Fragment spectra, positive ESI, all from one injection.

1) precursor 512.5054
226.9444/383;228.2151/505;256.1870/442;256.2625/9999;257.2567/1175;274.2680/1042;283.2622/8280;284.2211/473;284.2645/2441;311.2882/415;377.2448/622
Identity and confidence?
Composition C32H66NO3+; not identified further. A better scan would help confirm this. Estimated probability 0.95. It comes off at 456 s.
Assigned peaks: m/z 283.2622 C18H35O2+; m/z 256.2625 C16H34NO+

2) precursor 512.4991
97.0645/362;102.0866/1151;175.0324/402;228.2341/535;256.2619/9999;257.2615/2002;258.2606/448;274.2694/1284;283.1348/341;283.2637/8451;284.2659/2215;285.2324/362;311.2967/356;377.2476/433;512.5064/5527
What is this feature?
Composition C32H66NO3+; not identified further. A better scan would help confirm this. Estimated probability 0.95. It comes off at 457 s.
Assigned peaks: m/z 512.5064 C32H66NO3+ precursor; m/z 283.2637 C18H35O2+; m/z 256.2619 C16H34NO+

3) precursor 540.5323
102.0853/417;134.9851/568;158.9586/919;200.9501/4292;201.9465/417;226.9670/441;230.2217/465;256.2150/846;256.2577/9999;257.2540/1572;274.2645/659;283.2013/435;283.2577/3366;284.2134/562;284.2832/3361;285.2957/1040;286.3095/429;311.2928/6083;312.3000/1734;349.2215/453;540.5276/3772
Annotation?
Composition C34H70NO3+; not identified further. A better scan would help confirm this. Some main peaks are unassigned, so the spectrum may be mixed. It comes off at 478 s.

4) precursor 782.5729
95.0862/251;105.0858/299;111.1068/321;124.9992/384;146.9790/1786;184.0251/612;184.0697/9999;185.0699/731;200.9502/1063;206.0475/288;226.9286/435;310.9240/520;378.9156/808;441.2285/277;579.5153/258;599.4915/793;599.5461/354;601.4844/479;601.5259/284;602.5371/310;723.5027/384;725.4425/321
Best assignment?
Best ion formula, uncertain: C44H81NO8P+. It comes off at 487 s.

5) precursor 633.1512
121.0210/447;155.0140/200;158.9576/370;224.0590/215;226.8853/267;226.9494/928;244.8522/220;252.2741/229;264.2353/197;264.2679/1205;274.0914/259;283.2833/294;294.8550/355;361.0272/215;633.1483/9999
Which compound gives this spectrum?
Likely siloxane background ion. A better scan would help confirm this. Estimated probability 0.93. It comes off at 489 s.

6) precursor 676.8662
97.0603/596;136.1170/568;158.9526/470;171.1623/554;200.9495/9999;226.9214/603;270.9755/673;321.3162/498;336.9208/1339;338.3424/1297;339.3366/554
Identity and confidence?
Likely inorganic or metal-containing ion. A better scan would help confirm this. Estimated probability 0.78. It comes off at 500 s.

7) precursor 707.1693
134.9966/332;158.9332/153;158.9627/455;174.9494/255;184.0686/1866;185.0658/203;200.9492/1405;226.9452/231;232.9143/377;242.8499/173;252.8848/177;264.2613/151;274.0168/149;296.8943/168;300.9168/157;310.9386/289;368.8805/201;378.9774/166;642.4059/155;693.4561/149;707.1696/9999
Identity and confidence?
Likely siloxane background ion. A better scan would help confirm this. Estimated probability 0.93. It comes off at 515 s.

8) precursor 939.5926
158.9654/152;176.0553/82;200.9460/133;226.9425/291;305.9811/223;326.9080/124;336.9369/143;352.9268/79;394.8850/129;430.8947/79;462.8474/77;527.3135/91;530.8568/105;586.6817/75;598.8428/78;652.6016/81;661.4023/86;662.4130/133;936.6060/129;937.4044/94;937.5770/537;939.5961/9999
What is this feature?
Best ion formula, uncertain: C49H89NaO13P+. A better scan would help confirm this. It comes off at 517 s.

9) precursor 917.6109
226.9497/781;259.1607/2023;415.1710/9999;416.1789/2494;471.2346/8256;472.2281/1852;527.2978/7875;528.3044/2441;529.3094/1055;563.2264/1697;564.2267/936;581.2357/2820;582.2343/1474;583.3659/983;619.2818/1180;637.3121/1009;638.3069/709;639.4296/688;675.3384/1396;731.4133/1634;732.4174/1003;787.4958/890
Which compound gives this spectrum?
[M+H]+ of C56H84O10; best candidate, uncertain: CC(C)(C)c1cc(CCC(=O)OCC(CO)(COC(=O)CCc2cc(C(C)(C)C)c(O)c(C(C)(C)C)c2)COC(=O)CCc2cc(C(C)(C)C)c(O)c(C(C)(C)C)c2)cc(C(C)(C)C)c1O. A better scan would help confirm this. Estimated probability 0.68. It comes off at 517 s.
Assigned peaks: m/z 731.4133 C44H59O9+; m/z 639.4296 C39H59O7+; m/z 583.3659 C35H51O7+; m/z 581.2357 C32H37O10+; m/z 563.2264 C32H35O9+; m/z 527.2978 C31H43O7+
Structure candidates for C56H84O10 [M+H]+, most likely first: CC(C)(C)c1cc(CCC(=O)OCC(CO)(COC(=O)CCc2cc(C(C)(C)C)c(O)c(C(C)(C)C)c2)COC(=O)CCc2cc(C(C)(C)C)c(O)c(C(C)(C)C)c2)cc(C(C)(C)C)c1O 0.68; not listed 0.32

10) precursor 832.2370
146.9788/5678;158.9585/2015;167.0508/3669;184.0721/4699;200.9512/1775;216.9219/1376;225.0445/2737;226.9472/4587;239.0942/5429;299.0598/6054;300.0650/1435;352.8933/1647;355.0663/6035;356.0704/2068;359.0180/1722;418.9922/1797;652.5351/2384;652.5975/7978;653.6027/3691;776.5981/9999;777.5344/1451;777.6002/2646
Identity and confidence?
Likely siloxane background ion. A better scan would help confirm this. Estimated probability 0.93. It comes off at 520 s.

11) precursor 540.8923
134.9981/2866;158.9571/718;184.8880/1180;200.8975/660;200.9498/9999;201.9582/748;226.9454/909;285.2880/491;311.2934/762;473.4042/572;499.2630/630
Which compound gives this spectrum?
Likely inorganic or metal-containing ion. Estimated probability 0.80. It comes off at 525 s.

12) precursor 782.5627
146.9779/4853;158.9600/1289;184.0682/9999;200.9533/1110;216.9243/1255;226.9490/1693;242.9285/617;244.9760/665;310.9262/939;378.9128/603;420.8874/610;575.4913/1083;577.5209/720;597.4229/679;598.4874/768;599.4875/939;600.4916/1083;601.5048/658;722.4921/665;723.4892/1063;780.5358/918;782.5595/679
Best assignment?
Best ion formula, uncertain: C44H81NO8P+. Some main peaks are unassigned, so the spectrum may be mixed. It comes off at 528 s.

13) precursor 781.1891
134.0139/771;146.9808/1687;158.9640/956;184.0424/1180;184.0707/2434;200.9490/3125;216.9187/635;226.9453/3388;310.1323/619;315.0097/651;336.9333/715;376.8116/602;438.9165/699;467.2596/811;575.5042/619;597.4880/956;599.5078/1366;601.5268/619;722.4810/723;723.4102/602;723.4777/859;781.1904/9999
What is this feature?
Likely siloxane background ion. A better scan would help confirm this. Estimated probability 0.93. It comes off at 539 s.

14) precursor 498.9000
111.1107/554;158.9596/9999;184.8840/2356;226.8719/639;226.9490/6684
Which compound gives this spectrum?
Likely inorganic or metal-containing ion. Estimated probability 0.80. It comes off at 545 s.

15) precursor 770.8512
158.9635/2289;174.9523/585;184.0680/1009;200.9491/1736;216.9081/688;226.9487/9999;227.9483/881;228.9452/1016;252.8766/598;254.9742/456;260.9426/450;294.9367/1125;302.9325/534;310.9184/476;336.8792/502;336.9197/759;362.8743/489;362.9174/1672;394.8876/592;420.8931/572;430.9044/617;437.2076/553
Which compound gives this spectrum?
Likely salt cluster ion: C11H7O18F6Na10+. A better scan would help confirm this. Estimated probability 0.88. It comes off at 547 s.

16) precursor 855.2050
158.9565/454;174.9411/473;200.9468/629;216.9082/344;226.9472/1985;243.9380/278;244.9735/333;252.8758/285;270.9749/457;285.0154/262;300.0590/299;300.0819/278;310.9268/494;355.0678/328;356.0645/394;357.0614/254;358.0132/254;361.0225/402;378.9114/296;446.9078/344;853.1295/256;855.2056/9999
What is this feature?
Best ion formula, uncertain: C42H40NaO18+. A better scan would help confirm this. It comes off at 560 s.

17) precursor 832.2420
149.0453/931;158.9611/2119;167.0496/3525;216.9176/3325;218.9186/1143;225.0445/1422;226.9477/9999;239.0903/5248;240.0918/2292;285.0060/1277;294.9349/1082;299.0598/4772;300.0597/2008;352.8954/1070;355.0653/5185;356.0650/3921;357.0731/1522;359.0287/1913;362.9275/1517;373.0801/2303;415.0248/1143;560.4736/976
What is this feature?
Likely siloxane background ion. A better scan would help confirm this. Estimated probability 0.93. It comes off at 564 s.

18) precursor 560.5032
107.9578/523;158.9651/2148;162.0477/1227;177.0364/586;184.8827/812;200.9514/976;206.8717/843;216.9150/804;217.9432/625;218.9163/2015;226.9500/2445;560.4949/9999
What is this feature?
Likely inorganic or metal-containing ion. Estimated probability 0.80. It comes off at 564 s.

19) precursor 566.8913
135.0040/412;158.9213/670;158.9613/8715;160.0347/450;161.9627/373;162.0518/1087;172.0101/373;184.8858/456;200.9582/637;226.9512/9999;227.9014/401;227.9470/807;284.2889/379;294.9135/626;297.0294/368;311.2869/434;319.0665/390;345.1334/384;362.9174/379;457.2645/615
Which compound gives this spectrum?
Likely salt cluster ion: C8O8F12Na5+. Estimated probability 0.86. It comes off at 566 s.

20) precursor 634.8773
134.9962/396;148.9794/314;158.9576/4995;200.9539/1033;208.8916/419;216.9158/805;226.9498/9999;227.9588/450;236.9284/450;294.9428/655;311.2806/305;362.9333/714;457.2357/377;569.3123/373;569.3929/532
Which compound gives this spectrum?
Likely inorganic or metal-containing ion. A better scan would help confirm this. Estimated probability 0.78. It comes off at 566 s.

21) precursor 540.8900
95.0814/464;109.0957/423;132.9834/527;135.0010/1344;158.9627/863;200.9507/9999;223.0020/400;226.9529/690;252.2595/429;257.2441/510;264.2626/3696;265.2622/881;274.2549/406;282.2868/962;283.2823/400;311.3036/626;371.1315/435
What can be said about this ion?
Likely inorganic or metal-containing ion. A better scan would help confirm this. Estimated probability 0.76. It comes off at 567 s.

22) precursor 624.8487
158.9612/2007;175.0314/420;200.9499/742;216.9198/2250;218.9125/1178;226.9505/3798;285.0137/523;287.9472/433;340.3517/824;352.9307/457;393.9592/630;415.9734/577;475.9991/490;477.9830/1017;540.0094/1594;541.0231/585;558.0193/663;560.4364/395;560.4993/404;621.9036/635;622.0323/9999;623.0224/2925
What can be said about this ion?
Likely inorganic or metal-containing ion. A better scan would help confirm this. Estimated probability 0.78. It comes off at 567 s.

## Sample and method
Source given for the study: animalia
Instrument: maXis
Preparation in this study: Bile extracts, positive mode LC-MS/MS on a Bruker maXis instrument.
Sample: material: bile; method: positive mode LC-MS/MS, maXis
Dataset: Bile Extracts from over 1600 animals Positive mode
